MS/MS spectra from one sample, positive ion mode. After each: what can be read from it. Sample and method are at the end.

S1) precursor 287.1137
	120.0801/34
	130.0643/34
	145.0756/93 = C9H9N2+
	146.0953/32
	147.0909/34
	157.0723/56
	158.0830/73
	170.0708/47 = C10H8N3+
	172.0863/999 = C10H10N3+
	173.1062/554 = C11H13N2+
	174.1091/59
	189.1016/69 = C11H13N2O+
	190.0977/55
	198.0653/270 = C11H8N3O+
	198.1017/115 = C12H12N3+
	199.0692/36
	200.0813/167 = C11H10N3O+
	214.0958/31
	216.0764/345 = C11H10N3O2+
	216.1126/165 = C12H14N3O+
	217.0794/42
	243.0874/938 = C12H11N4O2+
	244.1056/267 = C13H14N3O2+
	245.1115/30
	269.1033/52 = C14H13N4O2+
	270.0872/35
	287.1136/711 = C14H15N4O3+ (precursor)
Result: Likely 10-(2-hydroxyethyl)-7,8-dimethylbenzo[g]pteridine-2,4-dione, Cc1cc2nc3c(=O)[nH]c(=O)nc-3n(CCO)c2cc1C (C14H14N4O3, [M+H]+). Class: Pteridines and derivatives. tR 2.8 min.
Candidates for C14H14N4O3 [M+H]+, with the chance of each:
  10-(2-hydroxyethyl)-7,8-dimethylbenzo[g]pteridine-2,4-dione, Cc1cc2nc3c(=O)[nH]c(=O)nc-3n(CCO)c2cc1C: 77%
  none of these: 23%

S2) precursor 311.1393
	84.0804/46 = C5H10N+
	86.0963/64 = C5H12N+
	96.0437/46 = C5H6NO+
	107.0484/721 = C7H7O+
	108.0519/75
	110.0713/52
	118.0642/53 = C8H8N+
	120.0806/99
	129.1014/58 = C6H13N2O+
	130.0645/999 = C9H8N+
	131.0674/101
	132.0786/43
	136.0758/47 = C8H10NO+
	144.0793/165 = C10H10N+
	146.0591/458 = C9H8NO+
	147.0634/39
	154.0636/69 = C11H8N+
	158.0589/105 = C10H8NO+
	159.0915/72 = C10H11N2+
	170.0585/55 = C11H8NO+
	172.0744/42 = C11H10NO+
	182.0605/32
	188.0701/604 = C11H10NO2+
	189.0732/93
	200.0685/79 = C12H10NO2+
	205.0943/40
	206.0963/171 = C15H12N+
	220.0759/51 = C15H10NO+
	222.0919/97
	233.0836/39
	234.0906/707 = C16H12NO+
	235.0960/114
	236.1055/89 = C16H14NO+
	248.1070/117 = C17H14NO+
	294.1124/133 = C18H16NO3+
	309.1801/41
Result: Tentatively O=C(O)C(Cc1c[nH]c2ccccc12)NCc1ccc(O)cc1 or a related isomer (C18H18N2O3, [M+H]+). tR 2.8 min.
Candidates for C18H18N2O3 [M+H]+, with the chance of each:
  O=C(O)C(Cc1c[nH]c2ccccc12)NCc1ccc(O)cc1: 28%
  O=C(O)C(Cc1c[nH]c2ccccc12)NCc1ccccc1O: 4%
  none of these: 68%

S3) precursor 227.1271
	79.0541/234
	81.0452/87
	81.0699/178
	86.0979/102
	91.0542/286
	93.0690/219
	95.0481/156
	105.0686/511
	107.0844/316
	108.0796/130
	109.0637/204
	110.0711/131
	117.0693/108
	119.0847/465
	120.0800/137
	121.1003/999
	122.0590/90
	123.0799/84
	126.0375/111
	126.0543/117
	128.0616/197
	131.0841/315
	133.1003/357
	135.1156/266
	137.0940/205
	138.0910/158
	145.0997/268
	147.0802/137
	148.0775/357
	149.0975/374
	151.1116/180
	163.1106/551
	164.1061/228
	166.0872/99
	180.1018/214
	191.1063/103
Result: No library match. No confident formula. Neutral losses: 2 H2O to 191.1063, CH2O2 + H2O to 163.1106, C6H10O4 to 81.0699. Small ions: 151.1116 C10H15O+, 135.1156 C10H15+, 133.1003 C10H13+, 121.1003 C9H13+, 119.0847 C9H11+, 108.0796 C7H10N+, 107.0844 C8H11+, 93.0690 C7H9+, 91.0542 C7H7+, 81.0699 C6H9+, 81.0452 C4H5N2+, 79.0541 C6H7+. tR 2.8 min.

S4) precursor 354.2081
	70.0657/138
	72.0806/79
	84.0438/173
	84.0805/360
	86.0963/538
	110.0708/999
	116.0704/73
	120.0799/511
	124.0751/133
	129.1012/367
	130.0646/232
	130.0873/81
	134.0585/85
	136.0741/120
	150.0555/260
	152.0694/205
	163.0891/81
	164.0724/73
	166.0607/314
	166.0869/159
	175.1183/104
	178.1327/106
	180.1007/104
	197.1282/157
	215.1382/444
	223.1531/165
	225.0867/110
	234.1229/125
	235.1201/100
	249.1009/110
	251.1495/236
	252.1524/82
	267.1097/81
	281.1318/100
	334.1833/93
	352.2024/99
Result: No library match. No confident formula. Small ions: 130.0646 C9H8N+, 116.0704 C5H10NO2+, 86.0963 C5H12N+, 84.0805 C5H10N+, 84.0438 C4H6NO+, 72.0806 C4H10N+, 70.0657 C4H8N+. tR 2.8 min.

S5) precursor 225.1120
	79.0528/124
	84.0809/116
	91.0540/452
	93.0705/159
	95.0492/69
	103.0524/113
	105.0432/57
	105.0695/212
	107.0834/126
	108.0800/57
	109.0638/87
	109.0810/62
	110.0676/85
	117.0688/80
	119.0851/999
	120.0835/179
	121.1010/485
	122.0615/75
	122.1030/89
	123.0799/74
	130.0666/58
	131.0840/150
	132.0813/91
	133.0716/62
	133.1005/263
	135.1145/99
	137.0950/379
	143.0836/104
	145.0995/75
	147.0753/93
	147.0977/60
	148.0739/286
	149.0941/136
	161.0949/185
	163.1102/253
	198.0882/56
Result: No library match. No confident formula. Neutral losses: CH2O2 + H2O to 161.0949, C5H8O4 to 93.0705, C6H10O4 to 79.0528. Small ions: 133.1005 C10H13+, 121.1010 C9H13+, 119.0851 C9H11+, 117.0688 C9H9+, 108.0800 C7H10N+, 105.0695 C8H9+, 95.0492 C6H7O+, 93.0705 C7H9+, 91.0540 C7H7+, 84.0809 C5H10N+. tR 2.8 min.

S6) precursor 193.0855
	68.9979/47
	91.0562/77
	93.0710/59
	95.0490/60 = C6H7O+
	95.0859/38
	105.0453/36
	105.0689/69 = C8H9+
	106.0730/37
	107.0838/42
	109.0620/48
	118.0647/58
	121.0663/111
	123.0430/999 = C7H7O2+
	124.0446/85
	128.0484/66
	133.1017/80
	134.0384/50
	135.1175/43
	146.0595/41
	149.0582/202 = C9H9O2+
	150.0622/39
	165.0895/58 = C10H13O2+
	193.0858/59 = C11H13O3+ (precursor)
Result: Likely formula C11H14O4 ([M+H-H2O]+, ion C11H13O3+). A better scan would help confirm this. tR 2.9 min.
Candidates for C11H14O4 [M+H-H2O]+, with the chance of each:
  O=C(O)CCCCc1cc(O)cc(O)c1: 48%
  2-(3,5-dihydroxyphenyl)pentanoic acid, CCCC(C(=O)O)c1cc(O)cc(O)c1: 3%
  none of these: 49%

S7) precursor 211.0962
	79.0544/32
	91.0545/36
	95.0493/53 = C6H7O+
	103.0536/34
	105.0699/50 = C8H9+
	121.0633/93 = C8H9O+
	123.0434/999 = C7H7O2+
	124.0463/65
	147.0796/37
	149.0594/556 = C9H9O2+
	150.0624/38
	165.0905/131 = C10H13O2+
Result: [M+H]+ of C11H14O4; best candidate, uncertain: O=C(O)CCCCc1cc(O)cc(O)c1. tR 2.9 min.
Candidates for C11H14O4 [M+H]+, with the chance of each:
  O=C(O)CCCCc1cc(O)cc(O)c1: 58%
  5-34DiHydroxyPhenylValeric acid, O=C(O)CCCCc1ccc(O)c(O)c1: 6%
  none of these: 36%

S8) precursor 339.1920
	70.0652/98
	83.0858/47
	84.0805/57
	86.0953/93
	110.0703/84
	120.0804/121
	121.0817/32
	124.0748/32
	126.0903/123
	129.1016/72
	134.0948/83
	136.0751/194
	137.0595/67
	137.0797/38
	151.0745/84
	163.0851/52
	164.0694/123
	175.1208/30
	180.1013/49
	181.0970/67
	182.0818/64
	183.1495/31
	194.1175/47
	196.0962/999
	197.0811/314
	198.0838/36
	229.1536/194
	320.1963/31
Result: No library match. Candidate ion formulas, none certain: C17H27N2O5+ (96% of fragment height). Small ions: 110.0703 C5H8N3+, 86.0953 C5H12N+, 84.0805 C5H10N+, 70.0652 C4H8N+. tR 2.9 min.

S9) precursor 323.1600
	120.0804/33
	124.0750/143 = C7H10NO+
	126.0906/33
	136.0750/453 = C8H10NO+
	164.0700/999 = C9H10NO2+
	165.0729/72
	182.0811/147 = C9H12NO3+
Result: Tentative composition C16H23N2O5+. tR 3.0 min.

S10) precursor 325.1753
	120.0799/40
	122.0588/31
	124.0751/122 = C7H10NO+
	126.0907/69 = C7H12NO+
	136.0751/508 = C8H10NO+
	137.0774/35
	164.0699/999 = C9H10NO2+
	165.0730/102
	182.0805/182 = C9H12NO3+
Result: Tentative composition C16H25N2O5+. This spectrum alone may not be enough to confirm it. tR 3.0 min.

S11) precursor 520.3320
	70.0660/85
	72.0816/88
	84.0804/134
	86.0962/380
	89.0595/676 = C4H9O2+
	102.0540/85
	110.0701/196
	116.0697/134
	120.0800/391
	129.1013/505
	130.0855/87
	133.0853/999 = C6H13O3+
	134.0893/94
	136.0753/504
	143.1171/128
	159.0889/146
	166.0857/117 = C9H12NO2+
	171.1133/95
	173.1272/178
	177.1113/379 = C8H17O4+
	180.1007/139 = C10H14NO2+
	181.1029/78
	182.0813/72 = C9H12NO3+
	183.1119/118
	187.1056/177
	200.1399/199
	201.1222/450
	214.1184/74
	215.1369/136
	217.1344/71
	221.1373/78 = C10H21O5+
	228.1324/92
	229.1175/109
	235.1070/91
	247.1095/157 = C18H15O+
	503.3055/121 = C22H47O12+
Result: Tentative composition C22H50NO12+. tR 3.0 min.

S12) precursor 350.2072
	70.0638/42 = C4H8N+
	84.0446/49 = C4H6NO+
	84.0799/147 = C5H10N+
	86.0963/449 = C5H12N+
	103.0542/54 = C8H7+
	110.0712/178 = C5H8N3+
	116.0687/35
	120.0803/999
	121.0840/127
	129.1010/155 = C6H13N2O+
	130.0644/38
	130.0852/63 = C6H12NO2+
	131.9924/33
	132.1004/41 = C6H14NO2+
	136.0750/48 = C8H10NO+
	146.0607/48
	147.1127/46 = C6H15N2O2+
	149.0587/122 = C9H9O2+
	150.0609/33
	150.0868/45 = C4H12N3O3+
	156.0780/33
	157.1329/244 = C8H17N2O+
	159.0902/65 = C10H11N2+
	162.0893/37
	166.0855/185 = C9H12NO2+
	175.1171/34
	180.1027/146
	183.1113/43 = C9H15N2O2+
	187.0901/46
	189.1051/38
	191.1167/101 = C11H15N2O+
	197.0962/32
	245.0771/35
	275.1395/55
	348.1918/61
	348.2347/34
Result: Tentatively Ala-Leu-Phe, CC(C)CC(NC(=O)C(C)N)C(=O)NC(Cc1ccccc1)C(=O)O or a related isomer (C18H27N3O4, [M+H]+). tR 3.0 min.
Candidates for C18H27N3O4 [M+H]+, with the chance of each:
  Ala-Leu-Phe, CC(C)CC(NC(=O)C(C)N)C(=O)NC(Cc1ccccc1)C(=O)O: 6%
  Ala-Ile-Phe, CCC(C)C(NC(=O)C(C)N)C(=O)NC(Cc1ccccc1)C(=O)O: 5%
  Ala-Phe-Leu, CC(C)CC(NC(=O)C(Cc1ccccc1)NC(=O)C(C)N)C(=O)O: 5%
  Leu-Ala-Phe, CC(C)CC(N)C(=O)NC(C)C(=O)NC(Cc1ccccc1)C(=O)O: 4%
  none of these: 80%

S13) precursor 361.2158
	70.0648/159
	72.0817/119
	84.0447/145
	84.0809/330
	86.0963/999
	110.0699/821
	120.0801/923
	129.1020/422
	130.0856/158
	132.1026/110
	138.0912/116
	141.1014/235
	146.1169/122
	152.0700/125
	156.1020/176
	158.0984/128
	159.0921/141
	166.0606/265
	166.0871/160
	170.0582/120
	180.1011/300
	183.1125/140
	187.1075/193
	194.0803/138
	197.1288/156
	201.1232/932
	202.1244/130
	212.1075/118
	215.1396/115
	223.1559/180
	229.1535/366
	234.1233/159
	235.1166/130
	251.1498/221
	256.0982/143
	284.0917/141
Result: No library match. No confident formula. Small ions: 156.1020 C8H14NO2+, 138.0912 C8H12NO+, 129.1020 C6H13N2O+, 86.0963 C5H12N+, 84.0809 C5H10N+, 84.0447 C4H6NO+, 70.0648 C4H8N+. tR 3.0 min.

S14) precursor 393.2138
	84.0804/77 = C5H10N+
	86.0959/290 = C5H12N+
	91.0539/49 = C7H7+
	103.0536/67 = C8H7+
	110.0697/143 = C5H8N3+
	120.0800/999
	121.0836/120
	124.0745/43 = C7H10NO+
	129.1016/151 = C6H13N2O+
	130.0644/220 = C9H8N+
	130.0850/43 = C6H12NO2+
	132.1011/69 = C6H14NO2+
	133.0617/45
	136.0751/71 = C8H10NO+
	141.1020/95 = C7H13N2O+
	155.1175/106 = C8H15N2O+
	156.1012/102 = C8H14NO2+
	159.0897/55
	166.0851/93 = C9H12NO2+
	172.0753/103 = C11H10NO+
	175.0863/220 = C10H11N2O+
	176.0886/42
	180.1006/78 = C10H14NO2+
	183.1118/65 = C9H15N2O2+
	189.1025/72 = C11H13N2O+
	200.0687/146 = C12H10NO2+
	200.1387/79 = C9H18N3O2+
	201.1232/334 = C9H17N2O3+
	217.0976/155
	234.1234/254 = C12H16N3O2+
	235.1147/57
	251.1205/43
	271.1441/88 = C16H19N2O2+
	279.1732/45
	359.1580/49
	391.1853/57
Result: Likely formula C19H28N4O5 ([M+H]+, ion C19H29N4O5+). Class: Polypeptides. tR 3.0 min.
Candidates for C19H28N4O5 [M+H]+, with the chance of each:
  Asn-Phe-Leu, CC(C)CC(NC(=O)C(Cc1ccccc1)NC(=O)C(N)CC(N)=O)C(=O)O: 30%
  Asn-Phe-Ile, CCC(C)C(NC(=O)C(Cc1ccccc1)NC(=O)C(N)CC(N)=O)C(=O)O: 9%
  none of these: 61%

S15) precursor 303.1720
	73.0665/33
	79.0545/34
	84.0812/53 = C5H10N+
	93.0702/48 = C7H9+
	105.0685/67 = C8H9+
	107.0840/53 = C8H11+
	110.0710/65
	115.0745/160 = C6H11O2+
	119.0849/402 = C9H11+
	120.0806/122
	121.1003/146 = C9H13+
	124.0746/73 = C7H10NO+
	129.1016/48 = C6H13N2O+
	131.0868/34
	133.1004/55 = C10H13+
	136.0752/100 = C8H10NO+
	138.0910/63 = C8H12NO+
	144.0820/57
	145.1003/38
	159.1161/999 = C12H15+
	160.1207/113
	161.1319/186 = C12H17+
	163.1103/138 = C11H15O+
	164.0709/77 = C9H10NO2+
	174.0643/35
	175.1482/99 = C13H19+
	180.1017/440 = C10H14NO2+
	181.1051/64
	185.1311/47 = C14H17+
	189.1277/39
	203.1428/310 = C14H19O+
	204.1438/35
	221.1536/67 = C14H21O2+
	231.1385/34
Result: Tentative composition C17H23N2O3+. A better scan would help confirm this. tR 3.0 min.

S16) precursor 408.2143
	70.0650/62 = C4H8N+
	84.0445/127 = C4H6NO+
	84.0804/104 = C5H10N+
	86.0960/610 = C5H12N+
	91.0530/46 = C7H7+
	102.0544/161 = C4H8NO2+
	110.0704/136 = C5H8N3+
	120.0804/999
	121.0837/121
	129.1010/144 = C6H13N2O+
	130.0846/52 = C6H12NO2+
	132.1006/72 = C6H14NO2+
	136.0749/881 = C8H10NO+
	137.0788/72
	141.0645/50 = C6H9N2O2+
	152.1055/55 = C9H14NO+
	157.1326/60 = C8H17N2O+
	166.0861/252 = C9H12NO2+
	170.1180/49
	180.0999/68 = C10H14NO2+
	186.0911/105 = C12H12NO+
	196.1437/92 = C10H18N3O+
	197.1281/270 = C10H17N2O2+
	198.1315/45
	201.1216/45 = C9H17N2O3+
	214.1536/46 = C10H20N3O2+
	215.1387/323 = C10H19N2O3+
	216.1423/51
	230.1297/46
	231.1134/142
	249.1237/113 = C13H17N2O3+
	249.1585/130 = C14H21N2O2+
	277.1186/44 = C14H17N2O4+
	279.1654/46
	295.1665/78
	343.1527/62
Result: Tentatively Glu-Leu-Phe, CC(C)CC(NC(=O)C(N)CCC(=O)O)C(=O)NC(Cc1ccccc1)C(=O)O or a related isomer (C20H29N3O6, [M+H]+). tR 3.0 min.
Candidates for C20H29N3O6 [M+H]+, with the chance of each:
  Glu-Leu-Phe, CC(C)CC(NC(=O)C(N)CCC(=O)O)C(=O)NC(Cc1ccccc1)C(=O)O: 59%
  Glu-Ile-Phe, CCC(C)C(NC(=O)C(N)CCC(=O)O)C(=O)NC(Cc1ccccc1)C(=O)O: 9%
  none of these: 32%

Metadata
Source: Homo sapiens
Mass spectrometer: maXis
Run details: method: positive polarity, maXis Q-TOF; material: homogenized human fecal material
Data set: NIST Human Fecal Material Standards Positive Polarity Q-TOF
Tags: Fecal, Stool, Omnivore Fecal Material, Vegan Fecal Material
